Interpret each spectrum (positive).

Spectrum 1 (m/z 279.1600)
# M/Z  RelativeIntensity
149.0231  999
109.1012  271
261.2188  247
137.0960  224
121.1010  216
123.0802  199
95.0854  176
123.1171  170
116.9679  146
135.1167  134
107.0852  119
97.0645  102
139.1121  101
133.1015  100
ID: Best ion formula, uncertain: C16H23O4+. This scan alone may not settle the call. Eluted at 80.5 min.
Annotated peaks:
  m/z 95.0854 C7H11+
  m/z 97.0645 C6H9O+
  m/z 107.0852 C8H11+
  m/z 109.1012 C8H13+
  m/z 121.1010 C9H13+
  m/z 123.0802 C8H11O+
  m/z 123.1171 C9H15+
  m/z 133.1015 C10H13+
  m/z 135.1167 C10H15+
  m/z 137.0960 C9H13O+
  m/z 139.1121 C9H15O+
  m/z 149.0231 C8H5O3+
Candidates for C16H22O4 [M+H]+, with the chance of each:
  Dibutyl phthalate, CCCCOC(=O)c1ccccc1C(=O)OCCCC, p=10%
  something else, p=90%

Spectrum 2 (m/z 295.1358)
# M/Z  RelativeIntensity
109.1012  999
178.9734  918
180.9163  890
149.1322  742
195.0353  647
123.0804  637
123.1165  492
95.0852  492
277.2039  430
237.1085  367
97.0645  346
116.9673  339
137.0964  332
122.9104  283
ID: Reads as siloxane background ion. This scan alone may not settle the call. Eluted at 80.7 min.

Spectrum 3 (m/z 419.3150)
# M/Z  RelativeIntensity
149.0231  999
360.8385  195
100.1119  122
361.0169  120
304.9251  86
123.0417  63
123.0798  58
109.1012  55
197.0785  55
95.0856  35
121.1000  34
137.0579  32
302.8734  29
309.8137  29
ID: Tentatively Diisononyl phthalate, CC(C)CCCCCCOC(=O)c1ccccc1C(=O)OCCCCCCC(C)C or a related isomer (C26H42O4, [M+H]+). Eluted at 80.7 min.
Annotated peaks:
  m/z 109.1012 C8H13+
  m/z 123.0798 C8H11O+
  m/z 149.0231 C8H5O3+
Candidates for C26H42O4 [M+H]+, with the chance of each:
  Diisononyl phthalate, CC(C)CCCCCCOC(=O)c1ccccc1C(=O)OCCCCCCC(C)C, p=50%
  something else, p=50%

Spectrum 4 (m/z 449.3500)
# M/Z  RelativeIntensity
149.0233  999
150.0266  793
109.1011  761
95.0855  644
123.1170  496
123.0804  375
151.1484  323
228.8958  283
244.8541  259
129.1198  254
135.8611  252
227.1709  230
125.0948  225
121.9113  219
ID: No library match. Formula: undetermined. Low-mass fragments fit 151.1484 C11H19+, 123.1170 C9H15+, 123.0804 C8H11O+, 109.1011 C8H13+, 95.0855 C7H11+. Eluted at 80.7 min.

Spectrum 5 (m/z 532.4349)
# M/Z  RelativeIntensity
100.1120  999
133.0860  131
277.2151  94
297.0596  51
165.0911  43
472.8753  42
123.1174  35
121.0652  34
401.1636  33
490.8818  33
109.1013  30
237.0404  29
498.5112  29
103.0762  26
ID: Best ion formula, uncertain: C33H58NO4+. This scan alone may not settle the call. Eluted at 80.8 min.
Annotated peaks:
  m/z 100.1120 C6H14N+
  m/z 165.0911 C10H13O2+
  m/z 277.2151 C18H29O2+

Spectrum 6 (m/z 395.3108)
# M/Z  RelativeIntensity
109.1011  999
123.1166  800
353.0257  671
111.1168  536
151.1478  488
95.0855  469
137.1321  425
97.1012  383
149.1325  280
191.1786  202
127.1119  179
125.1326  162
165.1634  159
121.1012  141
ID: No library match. Formula: undetermined. Low-mass fragments fit 165.1634 C12H21+, 151.1478 C11H19+, 149.1325 C11H17+, 137.1321 C10H17+, 127.1119 C8H15O+, 125.1326 C9H17+, 123.1166 C9H15+, 121.1012 C9H13+, 111.1168 C8H15+, 109.1011 C8H13+, 97.1012 C7H13+, 95.0855 C7H11+. Eluted at 81.1 min.

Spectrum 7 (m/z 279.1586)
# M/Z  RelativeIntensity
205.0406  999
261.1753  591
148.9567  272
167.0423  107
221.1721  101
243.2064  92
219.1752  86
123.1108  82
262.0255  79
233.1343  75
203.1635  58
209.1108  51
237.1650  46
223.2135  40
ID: The ion is C16H23O4+. This scan alone may not settle the call. Some main peaks are unassigned, so the spectrum may be mixed. Eluted at 81.6 min.

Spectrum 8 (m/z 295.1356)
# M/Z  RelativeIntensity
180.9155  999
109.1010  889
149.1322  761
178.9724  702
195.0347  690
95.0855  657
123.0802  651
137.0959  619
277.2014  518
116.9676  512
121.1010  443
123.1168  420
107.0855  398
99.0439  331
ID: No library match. Formula: undetermined. Low-mass fragments fit 149.1322 C11H17+, 137.0959 C9H13O+, 123.1168 C9H15+, 123.0802 C8H11O+, 121.1010 C9H13+, 109.1010 C8H13+, 107.0855 C8H11+, 99.0439 C5H7O2+, 95.0855 C7H11+. Eluted at 81.7 min.

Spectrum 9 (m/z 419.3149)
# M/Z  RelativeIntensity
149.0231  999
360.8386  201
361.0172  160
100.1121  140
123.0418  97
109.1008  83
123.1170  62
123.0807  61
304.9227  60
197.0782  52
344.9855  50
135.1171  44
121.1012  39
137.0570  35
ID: Tentatively Diisononyl phthalate, CC(C)CCCCCCOC(=O)c1ccccc1C(=O)OCCCCCCC(C)C or a related isomer (C26H42O4, [M+H]+). Eluted at 81.7 min.
Annotated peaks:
  m/z 109.1008 C8H13+
  m/z 123.0807 C8H11O+
  m/z 123.1170 C9H15+
  m/z 135.1171 C10H15+
  m/z 149.0231 C8H5O3+
Candidates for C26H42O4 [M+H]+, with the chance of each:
  Diisononyl phthalate, CC(C)CCCCCCOC(=O)c1ccccc1C(=O)OCCCCCCC(C)C, p=49%
  something else, p=51%

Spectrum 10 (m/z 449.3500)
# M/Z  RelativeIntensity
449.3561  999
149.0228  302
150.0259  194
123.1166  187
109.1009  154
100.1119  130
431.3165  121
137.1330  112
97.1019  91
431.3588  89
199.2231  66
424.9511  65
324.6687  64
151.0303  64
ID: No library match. Formula: undetermined. Low-mass fragments fit 137.1330 C10H17+, 123.1166 C9H15+, 109.1009 C8H13+, 100.1119 C6H14N+, 97.1019 C7H13+. Eluted at 81.7 min.

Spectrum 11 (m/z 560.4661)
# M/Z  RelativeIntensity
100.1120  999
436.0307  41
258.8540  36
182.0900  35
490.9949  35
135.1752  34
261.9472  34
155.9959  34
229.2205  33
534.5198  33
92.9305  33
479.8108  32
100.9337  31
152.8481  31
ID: Best ion formula, uncertain: C35H62NO4+. Eluted at 81.8 min.
Annotated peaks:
  m/z 100.1120 C6H14N+

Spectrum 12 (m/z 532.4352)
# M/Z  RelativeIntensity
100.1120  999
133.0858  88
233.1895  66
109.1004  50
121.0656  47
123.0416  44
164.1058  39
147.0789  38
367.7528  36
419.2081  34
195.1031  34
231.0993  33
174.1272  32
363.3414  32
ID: Best ion formula, uncertain: C33H58NO4+. This scan alone may not settle the call. Eluted at 81.9 min.
Annotated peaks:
  m/z 100.1120 C6H14N+
  m/z 109.1004 C8H13+
  m/z 121.0656 C8H9O+
  m/z 233.1895 C16H25O+

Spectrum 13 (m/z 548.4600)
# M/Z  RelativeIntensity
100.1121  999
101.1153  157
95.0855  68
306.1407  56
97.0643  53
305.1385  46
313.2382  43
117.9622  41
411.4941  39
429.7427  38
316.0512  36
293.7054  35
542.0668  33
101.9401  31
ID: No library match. Formula: undetermined. Low-mass fragments fit 100.1121 C6H14N+, 95.0855 C7H11+. Eluted at 82.0 min.

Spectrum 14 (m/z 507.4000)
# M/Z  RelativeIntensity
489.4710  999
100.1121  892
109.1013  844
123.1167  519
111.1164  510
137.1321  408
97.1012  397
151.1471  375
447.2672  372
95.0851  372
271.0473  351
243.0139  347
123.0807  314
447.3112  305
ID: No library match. Formula: undetermined. Low-mass fragments fit 137.1321 C10H17+, 123.1167 C9H15+, 123.0807 C8H11O+, 111.1164 C8H15+, 109.1013 C8H13+, 100.1121 C6H14N+, 97.1012 C7H13+, 95.0851 C7H11+. Eluted at 82.1 min.

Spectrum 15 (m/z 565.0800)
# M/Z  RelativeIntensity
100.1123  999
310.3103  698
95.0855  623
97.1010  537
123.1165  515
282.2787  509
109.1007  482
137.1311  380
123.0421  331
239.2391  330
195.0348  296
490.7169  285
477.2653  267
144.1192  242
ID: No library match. Formula: undetermined. Low-mass fragments fit 123.1165 C9H15+, 109.1007 C8H13+, 100.1123 C6H14N+, 97.1010 C7H13+, 95.0855 C7H11+. Eluted at 82.1 min.

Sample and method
Organism or sample type: Mus musculus
Instrument: LTQ Orbitrap Velos
Study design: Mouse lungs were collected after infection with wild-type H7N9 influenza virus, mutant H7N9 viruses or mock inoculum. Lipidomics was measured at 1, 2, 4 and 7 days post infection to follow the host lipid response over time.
This injection: method: lipidomics LC-MS/MS positive mode, LTQ Orbitrap Velos; material: lung; time: 4 days
Dataset: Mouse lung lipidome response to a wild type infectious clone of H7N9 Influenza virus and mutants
Keywords: omics, lipidomics, H7N9
